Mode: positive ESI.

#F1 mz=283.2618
93.069,4.8 <C7H9+>;95.085,29.5 <C7H11+>;97.100,19.2 <C7H13+>;99.080,5.0 <C6H11O+>;107.085,9.0 <C8H11+>;109.101,37.0 <C8H13+>;111.116,11.9 <C8H15+>;121.100,15.0 <C9H13+>;123.116,32.8 <C9H15+>;127.111,4.0 <C8H15O+>;
135.116,14.6 <C10H15+>;137.132,24.6 <C10H17+>;139.112,4.8 <C9H15O+>;141.127,7.5 <C9H17O+>;149.132,15.3 <C11H17+>;151.147,14.9 <C11H19+>;153.126,4.1 <C10H17O+>;161.096,4.0;163.148,12.8;165.163,9.8 <C12H21+>;
177.163,8.9;191.179,11.0;205.195,5.5 <C15H25+ loss of C3H10O2>;227.082,35.0;247.241,11.1 <C18H31+ loss of 2 H2O>;265.158,4.6;265.251,9.2 <C18H33O+ loss of H2O>;283.262,100.0 <C18H35O2+ precursor>
Interpretation: Likely formula C18H34O2 ([M+H]+, ion C18H35O2+). Retention time: 15.7 min.

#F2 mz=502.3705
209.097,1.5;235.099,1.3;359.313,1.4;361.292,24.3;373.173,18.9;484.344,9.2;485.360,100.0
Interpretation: Composition C27H52NO7+; not identified further. This scan alone may not settle the call. Some main peaks are unassigned, so the spectrum may be mixed. Retention time: 15.6 min.

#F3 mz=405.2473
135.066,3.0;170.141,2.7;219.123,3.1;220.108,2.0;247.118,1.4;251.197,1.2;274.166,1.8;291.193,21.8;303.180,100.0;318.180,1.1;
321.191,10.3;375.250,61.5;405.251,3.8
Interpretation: Formula candidates: C21H33N4O4+, score 0.37. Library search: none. Retention time: 15.4 min.

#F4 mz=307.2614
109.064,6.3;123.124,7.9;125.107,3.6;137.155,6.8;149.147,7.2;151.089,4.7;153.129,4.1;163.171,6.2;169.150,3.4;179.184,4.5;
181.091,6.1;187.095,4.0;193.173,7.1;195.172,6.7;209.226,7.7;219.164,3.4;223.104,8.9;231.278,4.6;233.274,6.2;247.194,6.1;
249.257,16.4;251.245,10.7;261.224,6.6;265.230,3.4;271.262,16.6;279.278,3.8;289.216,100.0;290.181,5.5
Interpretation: Ion formula probably C20H35O2+. Some main peaks are unassigned, so the spectrum may be mixed. Retention time: 16.0 min.

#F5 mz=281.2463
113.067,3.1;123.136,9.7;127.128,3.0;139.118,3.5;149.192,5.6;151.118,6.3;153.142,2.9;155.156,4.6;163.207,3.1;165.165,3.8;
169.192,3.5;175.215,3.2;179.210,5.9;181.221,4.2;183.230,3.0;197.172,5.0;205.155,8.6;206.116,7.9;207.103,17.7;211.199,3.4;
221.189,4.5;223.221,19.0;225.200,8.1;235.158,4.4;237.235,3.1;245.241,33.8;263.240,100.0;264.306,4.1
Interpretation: Ion formula probably C18H33O2+. Retention time: 15.6 min.

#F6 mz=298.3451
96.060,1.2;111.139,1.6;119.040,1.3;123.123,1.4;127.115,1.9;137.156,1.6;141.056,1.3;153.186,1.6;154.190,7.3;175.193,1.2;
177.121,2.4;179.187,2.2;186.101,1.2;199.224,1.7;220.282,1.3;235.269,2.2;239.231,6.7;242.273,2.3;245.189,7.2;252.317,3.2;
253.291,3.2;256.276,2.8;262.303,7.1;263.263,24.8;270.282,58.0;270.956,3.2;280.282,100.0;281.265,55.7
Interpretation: Ion formula probably C20H44N+. Some main peaks are unassigned, so the spectrum may be mixed. Retention time: 15.7 min.

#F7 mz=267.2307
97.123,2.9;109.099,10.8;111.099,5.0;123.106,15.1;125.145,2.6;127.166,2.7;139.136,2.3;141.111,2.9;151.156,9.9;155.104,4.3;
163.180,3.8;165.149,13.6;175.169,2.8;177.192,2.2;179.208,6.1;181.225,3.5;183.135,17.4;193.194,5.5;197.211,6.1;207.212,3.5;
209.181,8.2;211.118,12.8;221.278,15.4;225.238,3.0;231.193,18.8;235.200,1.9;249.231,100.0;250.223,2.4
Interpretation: Composition C17H31O2+; not identified further. This scan alone may not settle the call. Some main peaks are unassigned, so the spectrum may be mixed. Retention time: 15.5 min.

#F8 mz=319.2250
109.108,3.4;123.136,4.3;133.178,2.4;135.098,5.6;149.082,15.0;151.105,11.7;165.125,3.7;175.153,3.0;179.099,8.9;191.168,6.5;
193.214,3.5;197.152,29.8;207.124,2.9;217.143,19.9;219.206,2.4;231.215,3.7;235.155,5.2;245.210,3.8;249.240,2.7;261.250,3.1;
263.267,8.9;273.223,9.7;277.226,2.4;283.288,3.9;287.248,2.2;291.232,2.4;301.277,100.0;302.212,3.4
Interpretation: Ion formula probably C20H31O3+. Some main peaks are unassigned, so the spectrum may be mixed. Retention time: 15.9 min.

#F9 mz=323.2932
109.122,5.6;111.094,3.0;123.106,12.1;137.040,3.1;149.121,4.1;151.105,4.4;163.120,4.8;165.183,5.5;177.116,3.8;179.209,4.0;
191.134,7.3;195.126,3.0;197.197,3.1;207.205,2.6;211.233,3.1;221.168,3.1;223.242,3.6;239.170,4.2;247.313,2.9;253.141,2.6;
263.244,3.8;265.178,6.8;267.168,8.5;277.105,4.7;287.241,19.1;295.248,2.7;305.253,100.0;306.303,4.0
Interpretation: Composition C21H39O2+; not identified further. This scan alone may not settle the call. Some main peaks are unassigned, so the spectrum may be mixed. Retention time: 15.6 min.

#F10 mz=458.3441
91.054,2.2;93.069,4.0;95.085,2.2;103.038,45.2 <C4H7O3+>;119.048,3.2;121.064,100.0 <C8H9O+>;123.117,3.2;133.085,57.3;135.080,4.6 <C9H11O+>;135.116,2.0;
139.076,2.2;140.144,2.0;147.080,18.5 <C10H11O+>;149.096,6.1 <C10H13O+>;163.111,4.7 <C11H15O+>;165.090,76.2 <C10H13O2+>;177.111,6.3;177.127,2.5;191.108,2.4;209.116,16.3 <C12H17O3+>;
227.128,4.4 <C12H19O4+>;233.189,5.8 <C16H25O+>;247.205,43.8 <C17H27O+>;271.153,3.0;277.215,4.7;291.231,30.3;315.179,18.9 <C16H27O6+>;337.729,1.9
Interpretation: Tentatively CCCCCCC(C)(C)c1ccc(OCCOCCOCCOCCOCCO)cc1 or a related isomer (C25H44O6, [M+NH4]+). Likely class: Benzene and substituted derivatives. Retention time: 15.4 min.
Ranked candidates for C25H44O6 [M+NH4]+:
CCCCCCC(C)(C)c1ccc(OCCOCCOCCOCCOCCO)cc1 0.39
CCCCCCCCCc1ccc(OCCOCCOCCOCCOCCO)cc1 0.16
other 0.45

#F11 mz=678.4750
117.090,1.9;121.064,19.5 <C8H9O+>;131.070,7.8 <C6H11O3+>;133.085,100.0 <C6H13O3+>;135.080,3.4;147.080,14.7 <C10H11O+>;149.023,3.5;149.095,7.6 <C10H13O+>;163.111,4.5 <C11H15O+>;165.090,24.1 <C10H13O2+>;
167.106,2.7;175.096,4.0;177.111,24.4 <C8H17O4+>;184.073,1.9;191.106,6.3 <C12H15O2+>;193.122,4.6 <C12H17O2+>;209.117,9.8 <C12H17O3+>;211.132,3.0;221.137,3.6;235.132,2.3;
245.189,1.8;247.205,58.7 <C17H27O+>;273.221,7.7 <C19H29O+>;289.251,3.7;291.231,86.1 <C19H31O2+>;317.246,2.9;335.257,4.8 <C21H35O3+>;661.225,4.2
Interpretation: Tentatively CCCCCCCCCc1ccc(OCCOCCOCCOCCOCCOCCOCCOCCOCCOCCO)cc1 or a related isomer (C35H64O11, [M+NH4]+). Likely class: Phenol ethers. Retention time: 15.7 min.
Ranked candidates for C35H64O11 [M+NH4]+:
CCCCCCCCCc1ccc(OCCOCCOCCOCCOCCOCCOCCOCCOCCOCCO)cc1 0.28
CC(C)CC(C)CC(C)c1ccc(OCCOCCOCCOCCOCCOCCOCCOCCOCCOCCO)cc1 0.06
CCC(C)CCC(CC)c1ccc(OCCOCCOCCOCCOCCOCCOCCOCCOCCOCCO)cc1 0.06
CCCCCCC(C)(C)c1ccc(OCCOCCOCCOCCOCCOCCOCCOCCOCCOCCO)cc1 0.04
CC(C)CCCCCCc1ccc(OCCOCCOCCOCCOCCOCCOCCOCCOCCOCCO)cc1 0.03
other 0.53

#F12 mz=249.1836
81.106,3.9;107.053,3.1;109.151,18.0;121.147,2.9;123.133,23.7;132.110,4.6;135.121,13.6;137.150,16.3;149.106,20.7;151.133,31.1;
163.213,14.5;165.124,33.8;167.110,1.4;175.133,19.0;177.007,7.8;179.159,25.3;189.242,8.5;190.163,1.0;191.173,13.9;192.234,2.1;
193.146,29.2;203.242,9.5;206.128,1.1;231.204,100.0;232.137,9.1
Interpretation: Composition C16H25O2+; not identified further. This scan alone may not settle the call. Some main peaks are unassigned, so the spectrum may be mixed. Retention time: 15.9 min.

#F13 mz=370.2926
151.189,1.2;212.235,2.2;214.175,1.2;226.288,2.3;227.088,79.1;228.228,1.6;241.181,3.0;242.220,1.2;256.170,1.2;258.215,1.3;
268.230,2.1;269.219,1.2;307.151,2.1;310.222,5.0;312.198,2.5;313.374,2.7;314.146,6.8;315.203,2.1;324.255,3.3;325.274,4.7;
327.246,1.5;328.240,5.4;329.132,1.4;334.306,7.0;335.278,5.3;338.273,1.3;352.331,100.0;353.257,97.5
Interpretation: Ion formula probably C21H40NO4+. This scan alone may not settle the call. Some main peaks are unassigned, so the spectrum may be mixed. Retention time: 15.8 min.

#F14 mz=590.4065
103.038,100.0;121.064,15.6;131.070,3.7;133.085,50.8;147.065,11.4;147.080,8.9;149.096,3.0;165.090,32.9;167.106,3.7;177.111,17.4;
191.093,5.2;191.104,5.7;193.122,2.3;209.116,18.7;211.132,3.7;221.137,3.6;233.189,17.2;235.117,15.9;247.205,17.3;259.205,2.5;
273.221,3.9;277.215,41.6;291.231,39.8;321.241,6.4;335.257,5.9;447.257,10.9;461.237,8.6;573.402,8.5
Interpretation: Small ions: 147.065 C6H11O4+, 133.085 C6H13O3+, 121.064 C8H9O+, 103.038 C4H7O3+. Formula candidates: C31H60NO7S+, score 0.40. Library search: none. Retention time: 15.6 min.

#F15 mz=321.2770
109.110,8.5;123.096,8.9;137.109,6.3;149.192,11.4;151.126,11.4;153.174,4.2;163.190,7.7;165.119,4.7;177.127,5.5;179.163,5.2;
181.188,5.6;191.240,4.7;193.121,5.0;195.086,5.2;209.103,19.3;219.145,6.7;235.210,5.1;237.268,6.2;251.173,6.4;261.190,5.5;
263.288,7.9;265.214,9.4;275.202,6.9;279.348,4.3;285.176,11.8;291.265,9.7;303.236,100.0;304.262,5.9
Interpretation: Ion formula probably C21H37O2+. Some main peaks are unassigned, so the spectrum may be mixed. Retention time: 15.8 min.

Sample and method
Sample origin: Homo sapiens
Instrument: LTQ Orbitrap Velos
Study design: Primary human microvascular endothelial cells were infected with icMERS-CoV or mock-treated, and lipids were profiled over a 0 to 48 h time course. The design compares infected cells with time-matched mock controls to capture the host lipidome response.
Run details: method: lipidomics, positive mode, HSS T3 column, LTQ Orbitrap Velos; material: primary human microvascular endothelial cells; extract: MPLEx chloroform phase (lipids); time: 36 h; treatment: icMERS-CoV infection
Project: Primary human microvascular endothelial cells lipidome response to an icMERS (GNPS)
Tags: omics, lipidomics, MERS-CoV
